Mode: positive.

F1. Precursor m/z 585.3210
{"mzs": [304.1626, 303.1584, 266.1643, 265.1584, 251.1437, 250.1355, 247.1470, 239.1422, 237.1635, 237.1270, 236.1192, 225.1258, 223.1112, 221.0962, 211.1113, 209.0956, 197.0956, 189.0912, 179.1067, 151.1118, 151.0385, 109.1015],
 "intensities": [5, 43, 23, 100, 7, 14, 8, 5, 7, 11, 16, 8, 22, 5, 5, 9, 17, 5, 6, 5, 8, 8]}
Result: Fragments with one fitting formula: 151.1118 C10H15O+, 109.1015 C8H13+. It comes off at 6.2 min.

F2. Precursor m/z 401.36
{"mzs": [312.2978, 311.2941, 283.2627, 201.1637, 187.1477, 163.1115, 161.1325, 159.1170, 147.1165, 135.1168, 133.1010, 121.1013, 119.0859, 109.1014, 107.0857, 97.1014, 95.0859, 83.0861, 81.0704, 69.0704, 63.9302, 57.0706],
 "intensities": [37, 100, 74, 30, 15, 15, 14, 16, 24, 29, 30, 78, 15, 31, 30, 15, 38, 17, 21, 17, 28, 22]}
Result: Fragments with one fitting formula: 161.1325 C12H17+, 159.1170 C12H15+, 135.1168 C10H15+, 133.1010 C10H13+, 119.0859 C9H11+, 109.1014 C8H13+, 107.0857 C8H11+, 97.1014 C7H13+, 95.0859 C7H11+, 83.0861 C6H11+, 81.0704 C6H9+, 69.0704 C5H9+. It comes off at 6.6 min.

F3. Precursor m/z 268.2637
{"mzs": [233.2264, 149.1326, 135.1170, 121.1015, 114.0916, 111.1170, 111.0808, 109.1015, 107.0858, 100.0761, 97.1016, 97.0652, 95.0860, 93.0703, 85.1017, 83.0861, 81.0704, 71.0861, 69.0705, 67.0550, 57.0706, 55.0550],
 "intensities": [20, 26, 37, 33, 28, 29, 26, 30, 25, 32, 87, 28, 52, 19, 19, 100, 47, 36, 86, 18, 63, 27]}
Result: Fragments with one fitting formula: 114.0916 C6H12NO+, 111.1170 C8H15+, 111.0808 C7H11O+, 109.1015 C8H13+, 100.0761 C5H10NO+, 97.1016 C7H13+, 97.0652 C6H9O+, 95.0860 C7H11+, 85.1017 C6H13+, 83.0861 C6H11+, 81.0704 C6H9+, 71.0861 C5H11+. It comes off at 6.9 min.

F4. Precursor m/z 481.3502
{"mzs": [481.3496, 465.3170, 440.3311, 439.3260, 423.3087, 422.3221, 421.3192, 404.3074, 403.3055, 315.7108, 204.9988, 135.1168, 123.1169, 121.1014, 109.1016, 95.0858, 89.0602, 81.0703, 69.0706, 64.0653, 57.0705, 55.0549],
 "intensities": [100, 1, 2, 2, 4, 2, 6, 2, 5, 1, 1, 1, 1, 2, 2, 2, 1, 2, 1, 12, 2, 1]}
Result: Fragments with one fitting formula: 135.1168 C10H15+, 123.1169 C9H15+, 109.1016 C8H13+, 95.0858 C7H11+, 89.0602 C4H9O2+, 81.0703 C6H9+, 57.0705 C4H9+. It comes off at 6.3 min.

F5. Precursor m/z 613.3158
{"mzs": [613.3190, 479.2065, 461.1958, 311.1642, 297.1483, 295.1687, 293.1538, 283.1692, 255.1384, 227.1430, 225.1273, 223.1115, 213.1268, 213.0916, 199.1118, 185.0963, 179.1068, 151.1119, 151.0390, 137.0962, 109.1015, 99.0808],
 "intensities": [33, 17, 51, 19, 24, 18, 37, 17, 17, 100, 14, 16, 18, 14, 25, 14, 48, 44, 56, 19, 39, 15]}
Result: Fragments with one fitting formula: 151.1119 C10H15O+, 137.0962 C9H13O+, 109.1015 C8H13+, 99.0808 C6H11O+. It comes off at 6.7 min.

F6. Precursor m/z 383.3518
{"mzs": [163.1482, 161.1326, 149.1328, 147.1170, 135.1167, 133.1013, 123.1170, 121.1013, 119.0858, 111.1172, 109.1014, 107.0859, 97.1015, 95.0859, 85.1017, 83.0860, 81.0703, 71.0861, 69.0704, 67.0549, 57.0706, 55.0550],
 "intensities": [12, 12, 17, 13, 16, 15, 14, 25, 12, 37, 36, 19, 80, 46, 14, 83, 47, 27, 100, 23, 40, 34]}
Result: Fragments with one fitting formula: 163.1482 C12H19+, 161.1326 C12H17+, 149.1328 C11H17+, 147.1170 C11H15+, 135.1167 C10H15+, 133.1013 C10H13+, 123.1170 C9H15+, 119.0858 C9H11+, 111.1172 C8H15+, 109.1014 C8H13+, 107.0859 C8H11+, 97.1015 C7H13+, 95.0859 C7H11+, 85.1017 C6H13+, 83.0860 C6H11+, 81.0703 C6H9+, 71.0861 C5H11+, 69.0704 C5H9+, 67.0549 C5H7+. It comes off at 6.7 min.

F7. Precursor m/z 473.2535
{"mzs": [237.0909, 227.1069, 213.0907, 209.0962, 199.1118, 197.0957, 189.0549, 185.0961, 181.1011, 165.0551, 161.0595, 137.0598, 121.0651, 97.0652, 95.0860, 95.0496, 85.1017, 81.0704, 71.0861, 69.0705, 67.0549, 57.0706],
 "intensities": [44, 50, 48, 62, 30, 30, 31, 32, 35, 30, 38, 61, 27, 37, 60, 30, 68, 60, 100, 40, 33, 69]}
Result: Fragments with one fitting formula: 121.0651 C8H9O+, 97.0652 C6H9O+, 95.0860 C7H11+, 95.0496 C6H7O+, 85.1017 C6H13+, 81.0704 C6H9+, 71.0861 C5H11+, 69.0705 C5H9+, 67.0549 C5H7+. It comes off at 6.9 min.

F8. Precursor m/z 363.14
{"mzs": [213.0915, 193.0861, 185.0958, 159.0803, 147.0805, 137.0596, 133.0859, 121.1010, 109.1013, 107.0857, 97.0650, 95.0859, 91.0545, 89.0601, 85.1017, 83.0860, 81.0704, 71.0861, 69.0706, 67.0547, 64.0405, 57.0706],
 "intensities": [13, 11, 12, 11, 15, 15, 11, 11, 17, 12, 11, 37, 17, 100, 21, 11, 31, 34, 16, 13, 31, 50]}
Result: Fragments with one fitting formula: 159.0803 C11H11O+, 133.0859 C6H13O3+, 109.1013 C8H13+, 107.0857 C8H11+, 97.0650 C6H9O+, 95.0859 C7H11+, 91.0545 C7H7+, 89.0601 C4H9O2+, 85.1017 C6H13+, 83.0860 C6H11+, 81.0704 C6H9+, 71.0861 C5H11+, 67.0547 C5H7+. It comes off at 6.7 min.

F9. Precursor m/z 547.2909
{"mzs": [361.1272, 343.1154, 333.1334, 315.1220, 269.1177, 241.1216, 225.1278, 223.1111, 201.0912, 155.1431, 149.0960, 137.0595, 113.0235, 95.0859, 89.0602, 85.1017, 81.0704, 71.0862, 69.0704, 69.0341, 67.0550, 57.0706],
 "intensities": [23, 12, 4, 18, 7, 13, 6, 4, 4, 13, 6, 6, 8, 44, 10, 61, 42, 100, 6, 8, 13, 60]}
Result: Fragments with one fitting formula: 155.1431 C10H19O+, 149.0960 C10H13O+, 113.0235 C5H5O3+, 95.0859 C7H11+, 89.0602 C4H9O2+, 85.1017 C6H13+, 81.0704 C6H9+, 71.0862 C5H11+, 69.0704 C5H9+, 69.0341 C4H5O+. It comes off at 6.7 min.

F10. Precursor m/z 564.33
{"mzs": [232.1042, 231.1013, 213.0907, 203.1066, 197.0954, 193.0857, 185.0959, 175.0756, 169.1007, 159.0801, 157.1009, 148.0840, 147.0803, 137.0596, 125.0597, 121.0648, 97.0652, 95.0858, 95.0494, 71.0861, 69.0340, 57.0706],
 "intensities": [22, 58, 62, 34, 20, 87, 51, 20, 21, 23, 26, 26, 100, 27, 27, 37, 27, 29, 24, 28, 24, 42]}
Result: Fragments with one fitting formula: 147.0803 C10H11O+, 125.0597 C7H9O2+, 121.0648 C8H9O+, 97.0652 C6H9O+, 95.0858 C7H11+, 95.0494 C6H7O+, 71.0861 C5H11+, 69.0340 C4H5O+. It comes off at 6.7 min.

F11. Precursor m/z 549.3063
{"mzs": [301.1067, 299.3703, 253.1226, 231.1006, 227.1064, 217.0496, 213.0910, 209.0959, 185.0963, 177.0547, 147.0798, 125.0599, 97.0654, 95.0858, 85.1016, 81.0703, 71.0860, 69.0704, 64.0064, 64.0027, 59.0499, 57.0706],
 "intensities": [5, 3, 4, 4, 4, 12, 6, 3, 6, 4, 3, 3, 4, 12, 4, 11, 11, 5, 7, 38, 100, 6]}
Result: Fragments with one fitting formula: 95.0858 C7H11+, 81.0703 C6H9+, 71.0860 C5H11+, 69.0704 C5H9+. It comes off at 6.9 min.

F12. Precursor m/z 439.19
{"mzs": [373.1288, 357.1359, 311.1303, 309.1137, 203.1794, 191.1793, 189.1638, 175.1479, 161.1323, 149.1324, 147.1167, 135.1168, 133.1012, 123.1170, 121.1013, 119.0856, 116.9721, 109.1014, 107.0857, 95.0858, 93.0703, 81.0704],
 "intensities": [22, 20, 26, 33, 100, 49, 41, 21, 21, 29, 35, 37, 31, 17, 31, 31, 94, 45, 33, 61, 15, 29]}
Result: Fragments with one fitting formula: 161.1323 C12H17+, 149.1324 C11H17+, 147.1167 C11H15+, 135.1168 C10H15+, 133.1012 C10H13+, 123.1170 C9H15+, 119.0856 C9H11+, 109.1014 C8H13+, 107.0857 C8H11+, 95.0858 C7H11+, 93.0703 C7H9+, 81.0704 C6H9+. It comes off at 6.4 min.

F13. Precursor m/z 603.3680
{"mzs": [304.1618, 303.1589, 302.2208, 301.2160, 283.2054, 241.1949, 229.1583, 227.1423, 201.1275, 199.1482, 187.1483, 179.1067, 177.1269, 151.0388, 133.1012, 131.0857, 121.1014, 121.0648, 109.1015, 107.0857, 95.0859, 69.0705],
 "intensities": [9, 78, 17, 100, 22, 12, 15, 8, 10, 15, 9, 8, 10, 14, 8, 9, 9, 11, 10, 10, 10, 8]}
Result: Fragments with one fitting formula: 151.0388 C8H7O3+, 133.1012 C10H13+, 131.0857 C10H11+, 121.0648 C8H9O+, 109.1015 C8H13+, 107.0857 C8H11+, 95.0859 C7H11+, 69.0705 C5H9+. It comes off at 6.7 min.

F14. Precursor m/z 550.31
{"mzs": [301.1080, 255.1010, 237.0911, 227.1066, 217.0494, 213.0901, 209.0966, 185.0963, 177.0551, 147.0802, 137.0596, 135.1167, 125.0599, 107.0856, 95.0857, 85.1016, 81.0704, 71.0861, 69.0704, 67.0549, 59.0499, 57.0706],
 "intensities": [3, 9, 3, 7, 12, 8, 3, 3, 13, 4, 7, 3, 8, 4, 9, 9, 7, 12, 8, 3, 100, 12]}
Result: Fragments with one fitting formula: 125.0599 C7H9O2+, 95.0857 C7H11+, 85.1016 C6H13+, 81.0704 C6H9+, 71.0861 C5H11+, 69.0704 C5H9+. It comes off at 6.9 min.

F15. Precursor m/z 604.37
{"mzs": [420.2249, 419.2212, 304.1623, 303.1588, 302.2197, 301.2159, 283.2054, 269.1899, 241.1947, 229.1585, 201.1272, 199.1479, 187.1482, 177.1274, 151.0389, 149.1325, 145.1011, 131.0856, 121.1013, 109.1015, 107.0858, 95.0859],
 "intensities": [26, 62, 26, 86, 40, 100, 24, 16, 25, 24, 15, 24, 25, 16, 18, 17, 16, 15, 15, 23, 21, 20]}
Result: Fragments with one fitting formula: 151.0389 C8H7O3+, 149.1325 C11H17+, 145.1011 C11H13+, 131.0856 C10H11+, 109.1015 C8H13+, 107.0858 C8H11+, 95.0859 C7H11+. It comes off at 7.1 min.

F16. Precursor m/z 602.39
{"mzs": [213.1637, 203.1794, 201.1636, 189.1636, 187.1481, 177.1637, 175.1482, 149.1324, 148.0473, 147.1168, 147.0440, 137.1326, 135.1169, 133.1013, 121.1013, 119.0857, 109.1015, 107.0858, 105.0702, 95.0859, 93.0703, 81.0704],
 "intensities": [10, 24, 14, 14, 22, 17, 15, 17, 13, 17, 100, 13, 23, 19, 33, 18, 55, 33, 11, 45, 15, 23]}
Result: Ion formula probably C39H53O5+. The selected precursor is its M+1 isotope peak. Estimated probability 0.77. It comes off at 6.3 min.

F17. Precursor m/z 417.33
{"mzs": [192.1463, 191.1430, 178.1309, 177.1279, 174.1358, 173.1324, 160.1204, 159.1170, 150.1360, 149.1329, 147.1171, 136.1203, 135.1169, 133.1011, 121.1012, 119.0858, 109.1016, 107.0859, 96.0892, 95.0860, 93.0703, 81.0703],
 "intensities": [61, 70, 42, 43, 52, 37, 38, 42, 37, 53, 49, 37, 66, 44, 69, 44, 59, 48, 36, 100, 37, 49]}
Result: Fragments with one fitting formula: 173.1324 C13H17+, 159.1170 C12H15+, 149.1329 C11H17+, 147.1171 C11H15+, 135.1169 C10H15+, 133.1011 C10H13+, 119.0858 C9H11+, 109.1016 C8H13+, 107.0859 C8H11+, 95.0860 C7H11+, 93.0703 C7H9+, 81.0703 C6H9+. It comes off at 6.7 min.

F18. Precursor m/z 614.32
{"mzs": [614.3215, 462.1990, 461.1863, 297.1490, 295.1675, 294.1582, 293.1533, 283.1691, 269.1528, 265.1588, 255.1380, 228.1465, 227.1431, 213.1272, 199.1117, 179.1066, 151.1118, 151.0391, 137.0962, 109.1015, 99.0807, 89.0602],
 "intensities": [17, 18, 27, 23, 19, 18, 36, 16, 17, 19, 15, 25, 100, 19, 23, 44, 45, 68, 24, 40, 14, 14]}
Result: Fragments with one fitting formula: 151.1118 C10H15O+, 137.0962 C9H13O+, 109.1015 C8H13+, 99.0807 C6H11O+, 89.0602 C4H9O2+. It comes off at 6.7 min.

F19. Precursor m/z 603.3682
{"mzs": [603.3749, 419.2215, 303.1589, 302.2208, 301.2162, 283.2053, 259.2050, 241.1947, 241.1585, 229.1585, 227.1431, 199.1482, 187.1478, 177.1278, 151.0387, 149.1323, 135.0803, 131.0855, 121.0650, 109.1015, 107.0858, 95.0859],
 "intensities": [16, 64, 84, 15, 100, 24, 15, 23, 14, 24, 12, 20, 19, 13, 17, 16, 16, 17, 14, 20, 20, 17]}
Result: Fragments with one fitting formula: 149.1323 C11H17+, 135.0803 C9H11O+, 131.0855 C10H11+, 121.0650 C8H9O+, 109.1015 C8H13+, 107.0858 C8H11+, 95.0859 C7H11+. It comes off at 7.1 min.

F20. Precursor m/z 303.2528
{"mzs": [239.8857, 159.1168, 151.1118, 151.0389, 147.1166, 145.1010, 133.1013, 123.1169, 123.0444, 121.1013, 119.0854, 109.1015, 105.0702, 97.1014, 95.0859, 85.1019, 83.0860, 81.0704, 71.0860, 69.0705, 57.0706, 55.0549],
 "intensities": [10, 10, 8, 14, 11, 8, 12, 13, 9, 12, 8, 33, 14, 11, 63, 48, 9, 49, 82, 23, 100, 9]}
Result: Fragments with one fitting formula: 97.1014 C7H13+, 95.0859 C7H11+, 83.0860 C6H11+, 81.0704 C6H9+, 71.0860 C5H11+, 69.0705 C5H9+. It comes off at 6.6 min.

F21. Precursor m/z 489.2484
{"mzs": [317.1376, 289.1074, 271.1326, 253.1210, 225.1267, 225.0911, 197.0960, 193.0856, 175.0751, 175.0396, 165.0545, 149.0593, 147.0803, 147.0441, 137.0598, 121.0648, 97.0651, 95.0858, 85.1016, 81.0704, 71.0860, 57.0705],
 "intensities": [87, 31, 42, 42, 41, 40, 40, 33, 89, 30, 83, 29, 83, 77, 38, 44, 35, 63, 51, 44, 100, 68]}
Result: Fragments with one fitting formula: 147.0803 C10H11O+, 121.0648 C8H9O+, 97.0651 C6H9O+, 95.0858 C7H11+, 85.1016 C6H13+, 81.0704 C6H9+, 71.0860 C5H11+. It comes off at 6.7 min.

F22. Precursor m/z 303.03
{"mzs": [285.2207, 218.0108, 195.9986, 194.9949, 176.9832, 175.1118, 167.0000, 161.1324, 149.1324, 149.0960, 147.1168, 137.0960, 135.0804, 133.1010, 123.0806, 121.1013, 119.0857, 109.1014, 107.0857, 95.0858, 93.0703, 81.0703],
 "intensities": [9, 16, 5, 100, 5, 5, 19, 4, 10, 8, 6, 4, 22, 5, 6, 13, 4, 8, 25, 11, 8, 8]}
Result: Fragments with one fitting formula: 123.0806 C8H11O+, 95.0858 C7H11+, 93.0703 C7H9+, 81.0703 C6H9+. It comes off at 6.5 min.

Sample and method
Species: Euphorbiaceae
Mass spectrometer: Q-Exactive Plus
Preparation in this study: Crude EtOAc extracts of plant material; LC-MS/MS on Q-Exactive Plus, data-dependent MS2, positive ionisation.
Setting: New Caledonia
Method: Q-Exactive Plus, ddMS2, positive mode
Extract: ethyl acetate
Material: plant crude extract
Study: New Caledonian Euphorbiaceae part2
